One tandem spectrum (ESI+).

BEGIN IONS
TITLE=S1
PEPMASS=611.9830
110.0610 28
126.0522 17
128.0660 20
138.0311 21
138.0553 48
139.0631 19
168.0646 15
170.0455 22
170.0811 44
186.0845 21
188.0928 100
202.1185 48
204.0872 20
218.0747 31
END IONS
Fragments with one fitting formula: 110.0610 C6H8NO+. It comes off at 2.4 min.

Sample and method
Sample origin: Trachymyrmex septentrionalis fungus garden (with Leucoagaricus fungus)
Mass spectrometer: maXis
Latitude and longitude as deposited: 35.86 N, 78.76 W
Extract: dichloromethane-methanol 2:1
Health: healthy
Material: fungus garden
Setting: North Carolina (colony collection site)
Method: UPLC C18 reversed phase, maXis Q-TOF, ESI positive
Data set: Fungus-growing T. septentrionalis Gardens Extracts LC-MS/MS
Keywords: Trachymyrmex septentrionalis
Repository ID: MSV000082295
